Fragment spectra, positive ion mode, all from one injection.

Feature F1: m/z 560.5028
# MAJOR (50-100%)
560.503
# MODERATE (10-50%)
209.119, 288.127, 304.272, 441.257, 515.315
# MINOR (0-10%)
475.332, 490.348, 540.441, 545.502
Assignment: Tentative composition C34H67NNaO3+. This ion alone may not settle the call. Elutes at 718 s.

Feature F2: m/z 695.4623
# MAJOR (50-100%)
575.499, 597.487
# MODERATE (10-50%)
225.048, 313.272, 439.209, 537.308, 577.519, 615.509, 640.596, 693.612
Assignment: Likely the lipid PA 34:2 (C37H69O8P, [M+Na]+). Elutes at 720 s.

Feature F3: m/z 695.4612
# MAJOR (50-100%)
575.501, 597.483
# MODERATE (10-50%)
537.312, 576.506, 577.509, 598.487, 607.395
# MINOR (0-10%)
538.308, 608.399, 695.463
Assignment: C37H69NaO8P+; most likely C37H69O8P as [M+Na]+. No structure assigned. Estimated probability 0.98. Elutes at 724 s.
Peak formulas, by exact mass: m/z 695.463 precursor; m/z 597.483 C37H66NaO4+ loss of H3PO4; m/z 575.501 C35H68NaO4+

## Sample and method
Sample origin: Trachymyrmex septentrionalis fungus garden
Instrument: maXis
Study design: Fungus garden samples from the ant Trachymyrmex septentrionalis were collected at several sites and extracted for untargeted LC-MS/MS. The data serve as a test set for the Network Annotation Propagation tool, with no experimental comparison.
Method: C18 reversed phase, ESI, maXis Q-TOF
Material: fungus garden
Extract: dichloromethane/methanol
Study: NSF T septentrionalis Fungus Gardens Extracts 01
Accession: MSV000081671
